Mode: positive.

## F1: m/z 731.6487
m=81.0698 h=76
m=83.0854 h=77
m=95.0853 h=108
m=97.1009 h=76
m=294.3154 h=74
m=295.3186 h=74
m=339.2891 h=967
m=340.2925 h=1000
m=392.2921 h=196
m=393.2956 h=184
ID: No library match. Formula: undetermined. Low-mass fragments fit 97.1009 C7H13+, 95.0853 C7H11+, 83.0854 C6H11+, 81.0698 C6H9+. The spectrum may be mixed. Elutes at 16.5 min. CE 30.

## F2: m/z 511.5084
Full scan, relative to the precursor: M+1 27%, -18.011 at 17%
m=57.0696 h=446 "C4H9+"
m=61.0285 h=463 "C2H5O2+"
m=71.0854 h=503 "C5H11+"
m=83.0855 h=691 "C6H11+"
m=89.0596 h=524
m=97.1009 h=1000 "C7H13+"
m=111.1165 h=770 "C8H15+"
m=125.1329 h=457 "C9H17+"
m=133.0863 h=576
m=500.6857 h=380
ID: Ion C33H67O3+, likely [M+H]+ of C33H66O3; structure open. Confidence 0.75. Elutes at 16.5 min. CE 30.

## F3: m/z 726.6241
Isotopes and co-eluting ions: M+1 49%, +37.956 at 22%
m=113.0598 h=1000 "C6H9O2+"
m=131.0140 h=306
m=173.0799 h=553 "C8H13O4+"
m=342.9819 h=294
ID: Best ion formula, uncertain: C43H84NO7+. Confidence 0.51. Elutes at 16.5 min. CE 30.

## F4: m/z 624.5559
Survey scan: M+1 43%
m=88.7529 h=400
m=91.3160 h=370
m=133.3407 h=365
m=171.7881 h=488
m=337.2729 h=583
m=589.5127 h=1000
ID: Best ion formula, uncertain: C38H74NO5+. Much of the strong signal is not assigned to this ion. Elutes at 16.5 min. CE 30.

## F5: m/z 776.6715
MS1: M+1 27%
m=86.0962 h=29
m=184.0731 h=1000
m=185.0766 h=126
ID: [M+H]+ of SM 39:0;O2, C44H91N2O6P. What was isolated is the M+1 isotope of that ion. Confidence 0.92. Elutes at 16.5 min. CE 30.

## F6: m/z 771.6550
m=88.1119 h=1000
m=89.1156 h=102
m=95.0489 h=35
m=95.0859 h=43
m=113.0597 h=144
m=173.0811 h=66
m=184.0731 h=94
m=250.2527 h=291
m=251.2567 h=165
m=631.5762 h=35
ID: Likely the lipid HexCer 39:1;O2 (C45H87NO8, [M+H]+). What was isolated is the M+1 isotope of that ion. Confidence 0.83. The spectrum may be mixed. Elutes at 16.5 min. CE 30.

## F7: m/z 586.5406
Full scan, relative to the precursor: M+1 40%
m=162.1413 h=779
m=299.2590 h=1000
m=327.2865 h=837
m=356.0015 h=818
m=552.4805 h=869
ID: Best ion formula, uncertain: C35H72NO5+. Elutes at 16.5 min. CE 30.

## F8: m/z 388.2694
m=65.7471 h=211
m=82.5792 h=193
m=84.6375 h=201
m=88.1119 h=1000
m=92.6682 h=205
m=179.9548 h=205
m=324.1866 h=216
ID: Best ion formula, uncertain: C20H38NO6+. Much of the strong signal is not assigned to this ion. The spectrum may be mixed. Elutes at 16.5 min. CE 30.

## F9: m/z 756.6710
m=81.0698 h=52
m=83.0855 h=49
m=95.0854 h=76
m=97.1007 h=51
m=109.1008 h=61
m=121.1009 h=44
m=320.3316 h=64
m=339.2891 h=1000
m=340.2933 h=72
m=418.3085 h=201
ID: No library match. Candidate ion formulas, none certain: C45H90NO7+ 0.86. If C45H90NO7+: fragment formulas: 339.2891 C21H39O3+, 320.3316 C22H42N+, 121.1009 C9H13+, 109.1008 C8H13+, 97.1007 C7H13+, 95.0854 C7H11+, 83.0855 C6H11+, 81.0698 C6H9+. The spectrum may be mixed. Elutes at 16.5 min. CE 30.

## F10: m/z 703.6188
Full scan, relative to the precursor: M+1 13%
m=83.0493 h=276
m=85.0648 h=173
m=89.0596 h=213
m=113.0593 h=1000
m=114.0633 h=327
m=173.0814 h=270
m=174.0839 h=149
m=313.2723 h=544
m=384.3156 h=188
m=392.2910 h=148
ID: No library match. Formula: undetermined. Low-mass fragments fit 173.0814 C9H9N4+, 113.0593 C6H9O2+, 89.0596 C4H9O2+, 85.0648 C5H9O+, 83.0493 C5H7O+. Elutes at 16.5 min. CE 30.

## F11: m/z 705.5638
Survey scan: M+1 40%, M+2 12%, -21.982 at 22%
m=585.5254 h=8
m=645.5417 h=114 "C39H74NaO5+ loss of C2H4O2"
m=646.5461 h=17
m=705.5632 h=1000 "precursor"
ID: Ion C41H78NaO7+, likely [M+Na]+ of C41H78O7; structure open. Another ion of the same compound would help confirm this. Confidence 0.86. Elutes at 16.5 min. CE 30.

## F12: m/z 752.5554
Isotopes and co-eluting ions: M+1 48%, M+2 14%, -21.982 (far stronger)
m=95.0853 h=132 "C7H11+"
m=120.9658 h=606
m=164.0082 h=1000 "C2H8NNaO4P+"
m=250.2526 h=417 "C17H32N+"
m=307.2993 h=310 "C21H39O+"
m=441.2373 h=215 "C21H39NaO6P+"
m=589.5538 h=222 "C39H73O3+"
m=611.5366 h=225 "C39H72NaO3+"
m=709.5134 h=944 "C39H75NaO7P+ loss of C2H5N"
m=752.5526 h=339 "precursor"
ID: Likely the lipid PE O-36:2 (C41H80NO7P, [M+Na]+). Another ion of the same compound would help confirm this. Confidence 0.86. Elutes at 16.5 min. CE 30.

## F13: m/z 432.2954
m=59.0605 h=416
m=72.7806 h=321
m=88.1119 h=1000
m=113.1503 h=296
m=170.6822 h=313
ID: Best ion formula, uncertain: C22H42NO7+. This scan alone may not settle the call. Much of the strong signal is not assigned to this ion. The spectrum may be mixed. Elutes at 16.5 min. CE 30.

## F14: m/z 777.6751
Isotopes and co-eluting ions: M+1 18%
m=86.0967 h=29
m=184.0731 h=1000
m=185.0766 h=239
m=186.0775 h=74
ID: [M+H]+ of SM 39:0;O2, C44H91N2O6P. What was isolated is the M+2 isotope of that ion. Confidence 0.92. Elutes at 16.5 min. CE 30.

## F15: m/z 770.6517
m=88.1119 h=1000 "C5H14N+"
m=238.2527 h=31
m=250.2528 h=417 "C17H32N+"
m=251.2580 h=22
m=268.2635 h=59 "C17H34NO+"
m=590.5841 h=51
m=629.5746 h=24
m=752.6342 h=23
ID: Likely the lipid HexCer 39:1;O2 (C45H87NO8, [M+H]+). Confidence 0.89. The spectrum may be mixed. Elutes at 16.5 min. CE 30.

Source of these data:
Species: Caenorhabditis elegans
Acquired on: Thermo Orbitrap ID-X Tribrid
Genotype: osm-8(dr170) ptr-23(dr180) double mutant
Material: whole worms (day 1 adults)
Method: positive mode lipidomics, C18
Time: day 1 adult
Medium: NGM plates with OP50, 51 mM NaCl
Run details: sample source: C.Elegans tissue
Title: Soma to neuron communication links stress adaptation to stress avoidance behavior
